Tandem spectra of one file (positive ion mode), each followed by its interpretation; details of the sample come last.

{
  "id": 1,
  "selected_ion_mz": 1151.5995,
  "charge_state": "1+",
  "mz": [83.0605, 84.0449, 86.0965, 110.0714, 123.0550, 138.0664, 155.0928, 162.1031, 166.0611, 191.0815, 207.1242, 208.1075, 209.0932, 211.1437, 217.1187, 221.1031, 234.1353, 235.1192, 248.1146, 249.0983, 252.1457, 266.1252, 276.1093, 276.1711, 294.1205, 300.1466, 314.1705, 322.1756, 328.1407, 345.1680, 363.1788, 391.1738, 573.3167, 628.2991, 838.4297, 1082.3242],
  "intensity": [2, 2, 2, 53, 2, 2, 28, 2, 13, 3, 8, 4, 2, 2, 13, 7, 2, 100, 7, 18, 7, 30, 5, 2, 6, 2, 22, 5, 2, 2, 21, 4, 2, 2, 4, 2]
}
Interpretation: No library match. No formula scored well. By mass alone: 155.0928 C6H11N4O+, 110.0714 C5H8N3+. Possible markers: 110.0714 (histidine immonium). RT = 96 s

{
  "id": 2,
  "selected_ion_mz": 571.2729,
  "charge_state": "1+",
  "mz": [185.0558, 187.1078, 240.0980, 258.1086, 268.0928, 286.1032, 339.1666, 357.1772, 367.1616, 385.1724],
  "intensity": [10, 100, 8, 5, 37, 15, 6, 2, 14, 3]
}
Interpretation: Ion C24H39N6O10+, likely [M+H]+ of C24H38N6O10; structure open. (p = 0.83). RT = 91 s.
Peak formulas, by exact mass: 367.1616 C16H23N4O6+; 339.1666 C15H23N4O5+; 286.1032 C11H16N3O6+; 268.0928 C11H14N3O5+; 258.1086 C10H16N3O5+; 240.0980 C10H14N3O4+; 187.1078 C8H15N2O3+; 185.0558 C7H9N2O4+

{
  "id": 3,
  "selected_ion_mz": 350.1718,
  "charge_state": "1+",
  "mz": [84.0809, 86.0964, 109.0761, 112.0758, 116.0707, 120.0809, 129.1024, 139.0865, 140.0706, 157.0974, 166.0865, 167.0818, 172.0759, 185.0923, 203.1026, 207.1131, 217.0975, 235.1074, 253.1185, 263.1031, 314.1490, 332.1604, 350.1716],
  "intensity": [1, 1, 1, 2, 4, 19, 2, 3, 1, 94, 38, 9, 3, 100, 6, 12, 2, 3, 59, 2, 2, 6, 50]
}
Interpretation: Likely Pro-Ser-Phe, O=C(O)C(Cc1ccccc1)NC(=O)C(CO)NC(=O)C1CCCN1 or a close isomer (C17H23N3O5, [M+H]+). (p = 0.71). RT = 92 s.
Candidates for C17H23N3O5 [M+H]+, with the chance of each: Pro-Ser-Phe, O=C(O)C(Cc1ccccc1)NC(=O)C(CO)NC(=O)C1CCCN1 (0.71); other (0.29)
Peak formulas, by exact mass: 350.1716 C17H24N3O5+ precursor; 332.1604 C17H22N3O4+ loss of H2O; 253.1185 C12H17N2O4+ loss of C5H7NO; 207.1131 C11H15N2O2+; 203.1026 C8H15N2O4+; 185.0923 C8H13N2O3+; 167.0818 C8H11N2O2+; 166.0865 C9H12NO2+; 157.0974 C7H13N2O2+; 120.0809 C8H10N+

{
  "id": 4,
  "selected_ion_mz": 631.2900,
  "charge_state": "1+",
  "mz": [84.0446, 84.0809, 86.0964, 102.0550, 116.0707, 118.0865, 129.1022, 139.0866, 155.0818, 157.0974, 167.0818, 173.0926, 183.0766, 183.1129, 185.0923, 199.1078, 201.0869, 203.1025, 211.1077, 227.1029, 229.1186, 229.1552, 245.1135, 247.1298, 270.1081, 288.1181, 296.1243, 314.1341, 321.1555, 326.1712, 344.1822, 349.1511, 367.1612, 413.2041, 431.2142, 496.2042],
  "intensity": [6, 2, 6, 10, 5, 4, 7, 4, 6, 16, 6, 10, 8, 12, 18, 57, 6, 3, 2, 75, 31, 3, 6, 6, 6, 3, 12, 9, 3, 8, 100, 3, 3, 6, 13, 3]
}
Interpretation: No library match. No formula scored well. By mass alone: 173.0926 C7H13N2O3+, 167.0818 C8H11N2O2+, 157.0974 C7H13N2O2+, 155.0818 C7H11N2O2+, 129.1022 C6H13N2O+, 116.0707 C5H10NO2+, 102.0550 C4H8NO2+, 86.0964 C5H12N+, 84.0446 C4H6NO+. RT = 94 s

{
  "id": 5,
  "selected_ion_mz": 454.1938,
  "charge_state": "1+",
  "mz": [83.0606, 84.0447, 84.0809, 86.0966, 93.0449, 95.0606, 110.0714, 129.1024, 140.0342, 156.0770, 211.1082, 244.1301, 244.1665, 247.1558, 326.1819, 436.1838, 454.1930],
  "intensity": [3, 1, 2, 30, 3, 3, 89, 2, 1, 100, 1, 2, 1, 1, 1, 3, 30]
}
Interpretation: Tentative composition C19H28N5O8+. Another ion of the same compound would help confirm this. (p = 0.74). RT = 87 s.
Peak formulas, by exact mass: 454.1930 C19H28N5O8+ precursor; 156.0770 C6H10N3O2+; 110.0714 C5H8N3+; 86.0966 C5H12N+

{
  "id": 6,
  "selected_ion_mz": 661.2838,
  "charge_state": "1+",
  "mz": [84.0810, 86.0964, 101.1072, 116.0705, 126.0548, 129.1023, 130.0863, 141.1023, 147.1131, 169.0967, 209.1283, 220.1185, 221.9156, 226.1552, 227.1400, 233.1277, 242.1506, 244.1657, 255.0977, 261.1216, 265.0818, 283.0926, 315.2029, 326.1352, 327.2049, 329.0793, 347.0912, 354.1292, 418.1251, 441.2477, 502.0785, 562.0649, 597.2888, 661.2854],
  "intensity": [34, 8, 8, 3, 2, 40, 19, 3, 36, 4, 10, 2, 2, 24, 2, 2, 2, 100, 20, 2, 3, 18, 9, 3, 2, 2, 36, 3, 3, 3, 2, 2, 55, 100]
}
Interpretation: Tentative composition C27H45N6O11S+. This scan alone may not settle the call. (p = 0.69). RT = 82 s.
Peak formulas, by exact mass: 661.2854 C27H45N6O11S+ precursor; 597.2888 C26H41N6O10+ loss of CH4OS; 315.2029 C14H27N4O4+; 283.0926 C12H15N2O6+; 255.0977 C11H15N2O5+; 244.1657 C11H22N3O3+; 226.1552 C11H20N3O2+; 209.1283 C11H17N2O2+; 147.1131 C6H15N2O2+; 130.0863 C6H12NO2+; 129.1023 C6H13N2O+; 101.1072 C5H13N2+; 86.0964 C5H12N+; 84.0810 C5H10N+

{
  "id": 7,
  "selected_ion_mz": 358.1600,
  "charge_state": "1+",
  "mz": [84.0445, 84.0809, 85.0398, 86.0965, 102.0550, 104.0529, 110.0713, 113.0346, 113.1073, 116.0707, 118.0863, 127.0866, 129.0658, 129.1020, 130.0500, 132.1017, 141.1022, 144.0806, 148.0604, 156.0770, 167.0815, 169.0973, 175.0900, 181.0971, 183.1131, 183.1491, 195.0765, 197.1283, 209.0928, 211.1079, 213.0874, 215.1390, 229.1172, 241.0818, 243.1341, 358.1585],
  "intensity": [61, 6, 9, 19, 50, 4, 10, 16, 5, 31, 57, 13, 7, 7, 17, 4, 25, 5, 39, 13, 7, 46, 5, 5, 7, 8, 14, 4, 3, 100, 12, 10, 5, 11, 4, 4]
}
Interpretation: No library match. Ranked ion formulas (unconfirmed): C15H24N3O7+ (100% of fragment height). If right, neutral C15H23N3O7, [M+H]+. If C15H24N3O7+: main product ions: 241.0818 C10H13N2O5+, 215.1390 C10H19N2O3+, 213.0874 C9H13N2O4+, 211.1079 C10H15N2O3+, 197.1283 C10H17N2O2+, 195.0765 C9H11N2O3+, 183.1491 C10H19N2O+, 183.1131 C9H15N2O2+, 181.0971 C9H13N2O2+, 169.0973 C8H13N2O2+, 167.0815 C8H11N2O2+, 156.0770 C6H10N3O2+, 148.0604 C5H10NO4+, 144.0806 C10H10N+, 141.1022 C7H13N2O+, 130.0500 C5H8NO3+, 129.1020 C6H13N2O+, 129.0658 C5H9N2O2+, 127.0866 C6H11N2O+, 118.0863 C5H12NO2+, 116.0707 C5H10NO2+, 113.1073 C6H13N2+, 113.0346 C4H5N2O2+, 110.0713 C5H8N3+, 102.0550 C4H8NO2+, 86.0965 C5H12N+, 85.0398 C3H5N2O+, 84.0809 C5H10N+, 84.0445 C4H6NO+. RT = 86 s

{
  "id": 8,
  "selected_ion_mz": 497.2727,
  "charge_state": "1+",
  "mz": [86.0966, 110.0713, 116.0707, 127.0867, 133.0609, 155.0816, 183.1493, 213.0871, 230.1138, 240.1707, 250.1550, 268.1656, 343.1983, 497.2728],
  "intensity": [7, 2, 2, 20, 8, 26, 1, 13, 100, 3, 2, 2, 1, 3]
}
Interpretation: [M+H]+ of C22H36N6O7; a weak lead is CCC(C)C(NC(=O)C1CCCN1C(=O)CN)C(=O)N1CCCC1C(=O)NC(CC(N)=O)C(=O)O or something close to it. Likely class: Polypeptides. (p = 0.52). RT = 97 s.
Candidates for C22H36N6O7 [M+H]+, with the chance of each: CCC(C)C(NC(=O)C1CCCN1C(=O)CN)C(=O)N1CCCC1C(=O)NC(CC(N)=O)C(=O)O (0.30); CC(C)CC(NC(=O)C1CCCN1C(=O)CN)C(=O)N1CCCC1C(=O)NC(CC(N)=O)C(=O)O (in silico) (0.10); other (0.60)
Peak formulas, by exact mass: 497.2728 C22H37N6O7+ precursor; 230.1138 C9H16N3O4+; 213.0871 C9H13N2O4+; 155.0816 C7H11N2O2+; 133.0609 C4H9N2O3+; 127.0867 C6H11N2O+; 86.0966 C5H12N+

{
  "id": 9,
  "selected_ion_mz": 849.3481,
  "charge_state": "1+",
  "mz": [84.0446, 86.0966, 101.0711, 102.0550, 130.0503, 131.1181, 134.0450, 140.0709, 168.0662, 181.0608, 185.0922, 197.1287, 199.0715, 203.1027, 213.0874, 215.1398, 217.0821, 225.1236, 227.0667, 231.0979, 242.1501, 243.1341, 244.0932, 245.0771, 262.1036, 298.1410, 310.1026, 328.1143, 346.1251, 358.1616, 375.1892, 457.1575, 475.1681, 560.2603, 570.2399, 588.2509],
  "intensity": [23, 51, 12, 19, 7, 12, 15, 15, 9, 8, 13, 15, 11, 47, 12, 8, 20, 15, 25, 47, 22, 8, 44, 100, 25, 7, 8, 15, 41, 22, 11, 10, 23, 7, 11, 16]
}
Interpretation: Ion C33H53N8O18+, likely [M+H]+ of C33H52N8O18; structure open. (p = 0.86). RT = 93 s.
Peak formulas, by exact mass: 560.2603 C28H38N3O9+; 375.1892 C16H23N8O3+; 262.1036 C9H16N3O6+; 245.0771 C9H13N2O6+; 244.0932 C9H14N3O5+; 243.1341 C11H19N2O4+; 242.1501 C11H20N3O3+; 231.0979 C9H15N2O5+; 227.0667 C9H11N2O5+; 225.1236 C11H17N2O3+; 217.0821 C8H13N2O5+; 215.1398 C10H19N2O3+; 213.0874 C9H13N2O4+; 203.1027 C8H15N2O4+; 199.0715 C8H11N2O4+; 197.1287 C10H17N2O2+; 185.0922 C8H13N2O3+; 181.0608 C8H9N2O3+; 168.0662 C8H10NO3+; 140.0709 C7H10NO2+; 134.0450 C4H8NO4+; 131.1181 C6H15N2O+; 130.0503 C5H8NO3+; 102.0550 C4H8NO2+; 101.0711 C4H9N2O+; 86.0966 C5H12N+; 84.0446 C4H6NO+

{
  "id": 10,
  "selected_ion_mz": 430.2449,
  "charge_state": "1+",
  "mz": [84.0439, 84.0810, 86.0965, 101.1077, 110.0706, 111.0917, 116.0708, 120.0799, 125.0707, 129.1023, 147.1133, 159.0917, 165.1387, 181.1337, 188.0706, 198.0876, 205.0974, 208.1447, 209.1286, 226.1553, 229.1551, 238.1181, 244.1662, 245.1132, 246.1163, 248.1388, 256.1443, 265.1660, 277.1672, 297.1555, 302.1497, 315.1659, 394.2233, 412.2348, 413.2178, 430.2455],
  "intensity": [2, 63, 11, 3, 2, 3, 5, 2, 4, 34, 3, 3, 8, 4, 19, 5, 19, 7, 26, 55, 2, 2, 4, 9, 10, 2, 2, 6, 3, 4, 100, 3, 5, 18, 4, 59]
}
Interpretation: Likely NCCCCC(N)C(=O)N1CCCC1C(=O)NC(Cc1c[nH]c2ccccc12)C(=O)O or a close isomer (C22H31N5O4, [M+H]+). Likely class: Carboxylic acids and derivatives. (p = 0.72). RT = 90 s.
Candidates for C22H31N5O4 [M+H]+, with the chance of each: NCCCCC(N)C(=O)N1CCCC1C(=O)NC(Cc1c[nH]c2ccccc12)C(=O)O (0.72); other (0.28)
Peak formulas, by exact mass: 430.2455 C22H32N5O4+ precursor; 412.2348 C22H30N5O3+ loss of H2O; 394.2233 C22H28N5O2+ loss of 2 H2O; 302.1497 C16H20N3O3+; 265.1660 C13H21N4O2+; 226.1553 C11H20N3O2+; 209.1286 C11H17N2O2+; 208.1447 C11H18N3O+; 205.0974 C11H13N2O2+; 198.0876 C8H12N3O3+; 188.0706 C11H10NO2+; 165.1387 C10H17N2+; 129.1023 C6H13N2O+; 125.0707 C6H9N2O+; 116.0708 C5H10NO2+; 86.0965 C5H12N+; 84.0810 C5H10N+

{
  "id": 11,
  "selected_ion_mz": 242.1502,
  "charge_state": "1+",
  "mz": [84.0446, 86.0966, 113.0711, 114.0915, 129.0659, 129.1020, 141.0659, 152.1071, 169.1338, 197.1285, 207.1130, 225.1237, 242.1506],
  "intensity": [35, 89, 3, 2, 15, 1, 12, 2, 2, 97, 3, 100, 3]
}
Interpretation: [M+H]+ of C11H19N3O3; a weak lead is CC(C)CC1NC(=O)C(CCC(N)=O)NC1=O or something close to it. (p = 0.64). RT = 84 s.
Candidates for C11H19N3O3 [M+H]+, with the chance of each: CC(C)CC1NC(=O)C(CCC(N)=O)NC1=O (0.64); 3-(5-butan-2-yl-3,6-dioxopiperazin-2-yl)propanamide, CCC(C)C1NC(=O)C(CCC(N)=O)NC1=O (in silico) (0.03); other (0.33)
Peak formulas, by exact mass: 242.1506 C11H20N3O3+ precursor; 225.1237 C11H17N2O3+ loss of NH3; 197.1285 C10H17N2O2+ loss of CH3NO; 141.0659 C6H9N2O2+; 129.0659 C5H9N2O2+; 86.0966 C5H12N+; 84.0446 C4H6NO+

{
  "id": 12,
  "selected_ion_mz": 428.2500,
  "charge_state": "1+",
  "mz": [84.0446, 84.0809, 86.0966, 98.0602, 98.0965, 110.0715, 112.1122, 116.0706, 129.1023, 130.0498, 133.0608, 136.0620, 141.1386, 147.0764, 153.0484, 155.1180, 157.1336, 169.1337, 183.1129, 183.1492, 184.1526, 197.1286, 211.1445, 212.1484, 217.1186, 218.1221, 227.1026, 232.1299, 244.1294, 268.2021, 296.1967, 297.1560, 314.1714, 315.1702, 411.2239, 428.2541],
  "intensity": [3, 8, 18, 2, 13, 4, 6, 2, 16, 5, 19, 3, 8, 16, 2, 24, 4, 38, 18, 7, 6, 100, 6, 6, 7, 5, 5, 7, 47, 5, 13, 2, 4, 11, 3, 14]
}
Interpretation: Ion C19H34N5O6+, likely [M+H]+ of C19H33N5O6; structure open. (p = 0.78). RT = 86 s.
Peak formulas, by exact mass: 428.2541 C19H34N5O6+ precursor; 315.1702 C18H23N2O3+; 296.1967 C15H26N3O3+; 268.2021 C14H26N3O2+; 244.1294 C10H18N3O4+; 232.1299 C9H18N3O4+; 227.1026 C10H15N2O4+; 217.1186 C9H17N2O4+; 211.1445 C11H19N2O2+; 197.1286 C10H17N2O2+; 183.1492 C10H19N2O+; 183.1129 C9H15N2O2+; 169.1337 C9H17N2O+; 155.1180 C8H15N2O+; 147.0764 C5H11N2O3+; 141.1386 C8H17N2+; 133.0608 C4H9N2O3+; 130.0498 C5H8NO3+; 129.1023 C6H13N2O+; 112.1122 C7H14N+; 98.0965 C6H12N+; 86.0966 C5H12N+; 84.0809 C5H10N+

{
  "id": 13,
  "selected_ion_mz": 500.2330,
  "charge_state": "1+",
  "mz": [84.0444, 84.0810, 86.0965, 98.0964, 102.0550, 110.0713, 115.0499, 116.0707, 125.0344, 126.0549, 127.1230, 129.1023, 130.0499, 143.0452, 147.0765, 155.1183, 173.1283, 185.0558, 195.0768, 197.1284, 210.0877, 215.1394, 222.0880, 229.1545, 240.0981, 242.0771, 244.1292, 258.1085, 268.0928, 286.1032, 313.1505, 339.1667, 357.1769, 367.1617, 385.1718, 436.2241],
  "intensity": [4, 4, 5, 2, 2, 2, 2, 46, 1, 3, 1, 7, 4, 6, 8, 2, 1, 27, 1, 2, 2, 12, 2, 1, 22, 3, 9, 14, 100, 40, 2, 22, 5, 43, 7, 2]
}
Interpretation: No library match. Ranked ion formulas (unconfirmed): C25H34N5O4S+ (100% of fragment height). By mass alone: 147.0765 C5H11N2O3+, 143.0452 C5H7N2O3+, 129.1023 C6H13N2O+, 116.0707 C5H10NO2+. RT = 96 s

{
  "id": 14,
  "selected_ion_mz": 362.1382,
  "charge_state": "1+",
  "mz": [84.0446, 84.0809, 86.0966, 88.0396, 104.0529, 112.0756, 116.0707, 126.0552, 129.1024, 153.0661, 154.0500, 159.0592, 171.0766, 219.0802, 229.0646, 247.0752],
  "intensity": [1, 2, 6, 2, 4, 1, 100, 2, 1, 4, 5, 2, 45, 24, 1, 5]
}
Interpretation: [M+H]+ of C14H23N3O6S; a weak lead is Asp-Met-Pro, CSCCC(NC(=O)C(N)CC(=O)O)C(=O)N1CCCC1C(=O)O or something close to it. Likely class: Carboxylic acids and derivatives. (p = 0.53). RT = 84 s.
Candidates for C14H23N3O6S [M+H]+, with the chance of each: Asp-Met-Pro, CSCCC(NC(=O)C(N)CC(=O)O)C(=O)N1CCCC1C(=O)O (0.41); Met-Asp-Pro, CSCCC(N)C(=O)NC(CC(=O)O)C(=O)N1CCCC1C(=O)O (0.04); other (0.55)
Peak formulas, by exact mass: 247.0752 C9H15N2O4S+; 219.0802 C8H15N2O3S+; 171.0766 C7H11N2O3+; 154.0500 C7H8NO3+; 116.0707 C5H10NO2+; 104.0529 C4H10NS+; 86.0966 C5H12N+

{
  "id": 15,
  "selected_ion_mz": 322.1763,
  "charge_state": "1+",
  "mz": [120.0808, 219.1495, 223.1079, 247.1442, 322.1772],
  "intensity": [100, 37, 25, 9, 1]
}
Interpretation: Likely Val-Phe-Gly, CC(C)C(N)C(=O)NC(Cc1ccccc1)C(=O)NCC(=O)O or a close isomer (C16H23N3O4, [M+H]+). (p = 0.78). RT = 82 s.
Candidates for C16H23N3O4 [M+H]+, with the chance of each: Val-Phe-Gly, CC(C)C(N)C(=O)NC(Cc1ccccc1)C(=O)NCC(=O)O (0.78); other (0.22)
Peak formulas, by exact mass: 322.1772 C16H24N3O4+ precursor; 247.1442 C14H19N2O2+ loss of C2H5NO2; 223.1079 C11H15N2O3+ loss of C5H9NO; 219.1495 C13H19N2O+; 120.0808 C8H10N+

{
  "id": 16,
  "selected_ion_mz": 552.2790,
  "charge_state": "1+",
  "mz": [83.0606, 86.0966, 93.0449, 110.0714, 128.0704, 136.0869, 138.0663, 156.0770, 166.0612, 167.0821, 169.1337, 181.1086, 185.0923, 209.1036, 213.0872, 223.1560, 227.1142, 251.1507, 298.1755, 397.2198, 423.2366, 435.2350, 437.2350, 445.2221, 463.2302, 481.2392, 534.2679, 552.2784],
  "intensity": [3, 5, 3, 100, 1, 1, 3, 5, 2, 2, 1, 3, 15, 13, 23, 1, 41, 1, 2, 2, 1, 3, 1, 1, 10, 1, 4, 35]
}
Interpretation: Tentative composition C24H38N7O8+. (p = 0.82). RT = 91 s.
Peak formulas, by exact mass: 552.2784 C24H38N7O8+ precursor; 463.2302 C21H31N6O6+ loss of C3H7NO2; 227.1142 C9H15N4O3+; 213.0872 C9H13N2O4+; 209.1036 C9H13N4O2+; 185.0923 C8H13N2O3+; 156.0770 C6H10N3O2+; 110.0714 C5H8N3+; 86.0966 C5H12N+

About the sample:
Organism: Bacillus cereus
Acquired on: Q Exactive
Study design: Bacillus cereus AH187 wild type and mutant strains were grown on solid LB medium for 48 h. The design compares mutants with the wild type by untargeted mass spectrometry.
Preparation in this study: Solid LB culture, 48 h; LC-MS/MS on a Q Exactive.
Time: 48 h
Medium: LB agar
Genotype: eps mutant
Strain: AH187
Project: Baccereus
Tags: Bacillus cereus mutants
Repository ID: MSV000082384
